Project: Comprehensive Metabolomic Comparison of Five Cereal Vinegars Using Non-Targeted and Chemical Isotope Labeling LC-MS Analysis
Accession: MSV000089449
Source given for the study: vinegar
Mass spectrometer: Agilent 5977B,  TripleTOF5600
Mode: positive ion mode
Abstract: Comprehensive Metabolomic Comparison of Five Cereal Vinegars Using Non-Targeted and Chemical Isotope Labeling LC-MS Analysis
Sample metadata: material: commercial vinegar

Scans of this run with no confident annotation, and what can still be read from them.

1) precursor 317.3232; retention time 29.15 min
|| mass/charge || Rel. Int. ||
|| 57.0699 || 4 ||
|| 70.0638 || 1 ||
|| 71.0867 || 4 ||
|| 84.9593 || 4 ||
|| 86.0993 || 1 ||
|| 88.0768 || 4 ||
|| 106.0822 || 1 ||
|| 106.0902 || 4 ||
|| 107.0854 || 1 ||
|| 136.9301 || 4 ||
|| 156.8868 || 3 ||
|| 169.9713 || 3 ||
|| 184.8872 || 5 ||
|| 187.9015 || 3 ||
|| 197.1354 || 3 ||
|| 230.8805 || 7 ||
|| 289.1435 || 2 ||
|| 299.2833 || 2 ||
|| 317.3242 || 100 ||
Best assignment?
Small ions: 107.0854 C8H11+, 88.0768 C4H10NO+, 71.0867 C5H11+, 57.0699 C4H9+.

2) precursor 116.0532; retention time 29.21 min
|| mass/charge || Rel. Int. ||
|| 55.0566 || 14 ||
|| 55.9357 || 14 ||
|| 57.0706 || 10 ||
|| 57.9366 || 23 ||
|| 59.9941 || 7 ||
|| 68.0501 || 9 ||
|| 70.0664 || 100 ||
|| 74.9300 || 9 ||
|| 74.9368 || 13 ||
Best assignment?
Best ion formula, uncertain: C5H10NS+. This spectrum alone may not be enough to confirm it.
Fragment ions: m/z 57.0706 C4H9+ loss of CHNS; m/z 68.0501 C4H6N+ loss of CH4S; m/z 70.0664 C4H8N+ loss of CH2S

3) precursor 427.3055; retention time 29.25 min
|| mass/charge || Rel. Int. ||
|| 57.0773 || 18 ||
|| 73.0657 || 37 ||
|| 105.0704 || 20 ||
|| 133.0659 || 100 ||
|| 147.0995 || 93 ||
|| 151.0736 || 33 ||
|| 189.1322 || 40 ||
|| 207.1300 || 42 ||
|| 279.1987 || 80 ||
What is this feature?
Small ions: 105.0704 C8H9+, 73.0657 C4H9O+.

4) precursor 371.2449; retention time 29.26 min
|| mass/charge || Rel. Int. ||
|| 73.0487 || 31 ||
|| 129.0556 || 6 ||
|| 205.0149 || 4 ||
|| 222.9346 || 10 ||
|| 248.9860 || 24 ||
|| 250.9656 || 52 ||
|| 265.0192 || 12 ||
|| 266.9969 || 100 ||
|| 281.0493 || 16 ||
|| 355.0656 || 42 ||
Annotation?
Reads as siloxane background ion.

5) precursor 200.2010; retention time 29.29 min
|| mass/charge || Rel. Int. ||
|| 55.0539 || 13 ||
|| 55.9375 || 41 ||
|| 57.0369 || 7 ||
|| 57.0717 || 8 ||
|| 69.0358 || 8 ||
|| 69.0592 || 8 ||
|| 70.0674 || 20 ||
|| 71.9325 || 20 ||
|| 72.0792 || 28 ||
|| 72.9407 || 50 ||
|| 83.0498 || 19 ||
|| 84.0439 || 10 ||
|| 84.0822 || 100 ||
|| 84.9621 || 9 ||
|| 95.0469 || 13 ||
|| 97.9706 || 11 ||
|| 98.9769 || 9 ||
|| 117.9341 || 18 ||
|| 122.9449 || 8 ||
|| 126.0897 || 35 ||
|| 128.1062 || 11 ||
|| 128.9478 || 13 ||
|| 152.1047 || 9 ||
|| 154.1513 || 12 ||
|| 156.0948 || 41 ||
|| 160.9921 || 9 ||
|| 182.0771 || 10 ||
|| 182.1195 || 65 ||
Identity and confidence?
Ion C12H26NO+, likely [M+H]+ of C12H25NO; structure open. Much of the strong signal is not assigned to this ion.

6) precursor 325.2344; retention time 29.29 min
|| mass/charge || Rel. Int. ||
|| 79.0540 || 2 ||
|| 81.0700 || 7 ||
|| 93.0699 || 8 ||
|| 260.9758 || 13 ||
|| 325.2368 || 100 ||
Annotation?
Best ion formula, uncertain: C17H34NaO4+. Another ion of the same compound would help confirm this.
Fragment ions: m/z 79.0540 C6H7+; m/z 81.0700 C6H9+; m/z 93.0699 C7H9+; m/z 325.2368 precursor

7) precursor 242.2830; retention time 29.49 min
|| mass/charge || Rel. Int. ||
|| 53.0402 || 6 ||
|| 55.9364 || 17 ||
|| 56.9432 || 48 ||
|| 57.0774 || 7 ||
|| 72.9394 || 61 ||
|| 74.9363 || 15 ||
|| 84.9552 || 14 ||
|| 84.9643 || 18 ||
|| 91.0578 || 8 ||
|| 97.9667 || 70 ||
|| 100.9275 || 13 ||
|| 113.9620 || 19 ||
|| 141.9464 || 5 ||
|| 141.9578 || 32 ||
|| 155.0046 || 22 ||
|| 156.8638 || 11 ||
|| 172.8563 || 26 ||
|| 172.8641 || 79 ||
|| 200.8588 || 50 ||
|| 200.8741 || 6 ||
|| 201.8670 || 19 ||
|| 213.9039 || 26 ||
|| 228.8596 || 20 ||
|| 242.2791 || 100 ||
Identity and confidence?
Best ion formula, uncertain: C16H36N+. This scan alone may not settle the call. Much of the strong signal is not assigned to this ion.

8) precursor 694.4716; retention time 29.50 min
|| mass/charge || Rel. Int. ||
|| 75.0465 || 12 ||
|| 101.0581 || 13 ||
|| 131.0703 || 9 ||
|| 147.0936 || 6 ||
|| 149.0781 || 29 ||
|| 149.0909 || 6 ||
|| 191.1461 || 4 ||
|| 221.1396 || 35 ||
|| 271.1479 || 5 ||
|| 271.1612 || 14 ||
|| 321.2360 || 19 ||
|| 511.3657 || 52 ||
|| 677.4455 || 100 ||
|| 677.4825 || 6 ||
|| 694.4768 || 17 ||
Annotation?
Precursor loses NH3 to 677.4455. Small ions: 149.0909 C5H13N2O3+.

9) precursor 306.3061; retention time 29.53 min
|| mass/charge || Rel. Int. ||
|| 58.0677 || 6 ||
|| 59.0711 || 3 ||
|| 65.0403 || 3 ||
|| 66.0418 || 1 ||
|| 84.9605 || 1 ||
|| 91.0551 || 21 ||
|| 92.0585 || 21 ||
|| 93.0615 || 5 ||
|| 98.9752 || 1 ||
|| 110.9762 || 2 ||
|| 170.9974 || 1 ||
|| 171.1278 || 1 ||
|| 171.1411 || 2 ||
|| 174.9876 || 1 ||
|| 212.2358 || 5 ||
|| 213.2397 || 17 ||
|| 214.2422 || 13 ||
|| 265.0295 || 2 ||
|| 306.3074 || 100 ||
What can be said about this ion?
Best ion formula, uncertain: C21H38N+. What was isolated is the M+2 isotope of that ion.

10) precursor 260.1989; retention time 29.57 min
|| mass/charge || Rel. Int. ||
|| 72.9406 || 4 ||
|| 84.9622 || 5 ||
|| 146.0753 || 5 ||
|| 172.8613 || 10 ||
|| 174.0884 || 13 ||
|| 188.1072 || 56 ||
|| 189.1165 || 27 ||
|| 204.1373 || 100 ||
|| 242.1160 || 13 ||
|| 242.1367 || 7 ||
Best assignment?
Candidate ion formulas, none certain: C17H26NO+ (score 0.38, explains 44%). Precursor loses C4H8 to 204.1373.

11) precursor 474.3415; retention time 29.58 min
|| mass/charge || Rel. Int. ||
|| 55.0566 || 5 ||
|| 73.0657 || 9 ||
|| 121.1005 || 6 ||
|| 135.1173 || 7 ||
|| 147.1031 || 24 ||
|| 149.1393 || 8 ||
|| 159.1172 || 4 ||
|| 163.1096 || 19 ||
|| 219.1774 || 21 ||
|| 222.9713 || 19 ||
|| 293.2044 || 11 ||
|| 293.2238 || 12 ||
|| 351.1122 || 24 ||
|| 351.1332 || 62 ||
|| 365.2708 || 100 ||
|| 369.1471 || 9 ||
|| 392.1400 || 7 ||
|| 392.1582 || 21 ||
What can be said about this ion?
Small ions: 149.1393 C5H17N4O+, 135.1173 C10H15+, 73.0657 C4H9O+.

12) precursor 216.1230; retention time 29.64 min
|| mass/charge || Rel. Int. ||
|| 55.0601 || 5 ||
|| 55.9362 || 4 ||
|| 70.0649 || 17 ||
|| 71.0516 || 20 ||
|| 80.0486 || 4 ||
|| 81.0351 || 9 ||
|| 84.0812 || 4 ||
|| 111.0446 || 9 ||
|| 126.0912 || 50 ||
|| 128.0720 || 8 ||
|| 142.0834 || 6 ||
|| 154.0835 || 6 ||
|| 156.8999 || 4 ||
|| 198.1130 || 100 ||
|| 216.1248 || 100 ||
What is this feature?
Best ion formula, uncertain: C10H18NO4+. This spectrum alone may not be enough to confirm it.
Fragment ions: m/z 70.0649 C4H8N+ loss of C6H10O4; m/z 80.0486 C5H6N+ loss of C5H12O4; m/z 84.0812 C5H10N+ loss of C5H8O4; m/z 111.0446 C6H7O2+ loss of C4H11NO2; m/z 126.0912 C7H12NO+ loss of C3H6O3; m/z 198.1130 C10H16NO3+ loss of H2O; m/z 216.1248 precursor

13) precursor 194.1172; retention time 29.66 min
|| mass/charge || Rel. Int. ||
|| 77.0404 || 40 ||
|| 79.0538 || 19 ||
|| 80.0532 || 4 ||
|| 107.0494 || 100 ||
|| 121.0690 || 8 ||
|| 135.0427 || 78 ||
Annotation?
Ion formula C11H16NO2+; adduct and structure open. This scan alone may not settle the call.
Candidates for C11H16NO2 [M]+, with the chance of each: (4-carboxyphenyl)methyl-trimethylazanium, C[N+](C)(C)Cc1ccc(C(=O)O)cc1, p=0.22; C[N+](C)(C)CC(=O)c1ccc(O)cc1 (in silico), p=0.04; other, p=0.74
Fragment ions: m/z 79.0538 C6H7+ loss of C5H9NO2; m/z 107.0494 C7H7O+ loss of C4H9NO

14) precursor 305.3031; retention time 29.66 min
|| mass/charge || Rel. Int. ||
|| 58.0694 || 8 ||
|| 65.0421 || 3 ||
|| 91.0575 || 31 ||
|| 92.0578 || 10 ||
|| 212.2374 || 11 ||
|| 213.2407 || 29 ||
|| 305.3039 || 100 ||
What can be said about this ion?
Best ion formula, uncertain: C21H38N+. What was isolated is the M+1 isotope of that ion.

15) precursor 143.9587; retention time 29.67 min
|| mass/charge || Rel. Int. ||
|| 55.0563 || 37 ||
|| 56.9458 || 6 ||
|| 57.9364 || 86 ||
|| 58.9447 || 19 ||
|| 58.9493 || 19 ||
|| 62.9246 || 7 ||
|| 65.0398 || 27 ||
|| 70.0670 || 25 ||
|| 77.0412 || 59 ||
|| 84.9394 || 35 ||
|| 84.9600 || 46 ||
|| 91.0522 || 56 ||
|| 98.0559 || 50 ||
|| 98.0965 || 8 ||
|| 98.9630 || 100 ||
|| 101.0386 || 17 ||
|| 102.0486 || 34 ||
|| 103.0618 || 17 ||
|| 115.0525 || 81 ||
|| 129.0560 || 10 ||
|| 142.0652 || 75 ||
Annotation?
No annotation.

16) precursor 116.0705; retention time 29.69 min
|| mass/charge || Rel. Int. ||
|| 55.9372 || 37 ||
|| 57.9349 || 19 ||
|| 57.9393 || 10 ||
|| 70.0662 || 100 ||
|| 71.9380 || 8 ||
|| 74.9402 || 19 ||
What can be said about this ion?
[M+H]+ of C5H9NO2; probably Proline, O=C(O)C1CCCN1 or a near isomer.
Candidates for C5H9NO2 [M+H]+, with the chance of each: Proline, O=C(O)C1CCCN1, p=0.43; other, p=0.57
Fragment ions: m/z 70.0662 C4H8N+ loss of CH2O2

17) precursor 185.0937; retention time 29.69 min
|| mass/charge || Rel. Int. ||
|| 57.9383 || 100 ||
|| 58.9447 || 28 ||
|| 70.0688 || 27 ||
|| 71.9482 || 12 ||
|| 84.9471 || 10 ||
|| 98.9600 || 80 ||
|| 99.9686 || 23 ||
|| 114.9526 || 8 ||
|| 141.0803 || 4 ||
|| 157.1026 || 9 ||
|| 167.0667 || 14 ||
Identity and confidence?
Reads as inorganic or metal-containing ion.

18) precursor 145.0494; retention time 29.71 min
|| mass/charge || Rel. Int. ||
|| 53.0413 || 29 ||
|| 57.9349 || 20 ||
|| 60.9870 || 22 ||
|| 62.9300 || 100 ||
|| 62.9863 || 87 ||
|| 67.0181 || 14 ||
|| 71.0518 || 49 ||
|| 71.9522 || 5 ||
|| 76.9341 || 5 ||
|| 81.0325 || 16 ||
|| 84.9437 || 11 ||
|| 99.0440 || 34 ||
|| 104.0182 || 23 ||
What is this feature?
Ion formula C6H9O4+; adduct and structure open. Much of the strong signal is not assigned to this ion.

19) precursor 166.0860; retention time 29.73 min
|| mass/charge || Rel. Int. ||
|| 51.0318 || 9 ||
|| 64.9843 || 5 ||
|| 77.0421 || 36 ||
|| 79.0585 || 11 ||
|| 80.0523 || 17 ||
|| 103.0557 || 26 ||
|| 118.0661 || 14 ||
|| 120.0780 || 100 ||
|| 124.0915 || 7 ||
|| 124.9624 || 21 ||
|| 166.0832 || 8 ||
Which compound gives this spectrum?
Best ion formula, uncertain: C9H12NO2+. This spectrum alone may not be enough to confirm it.
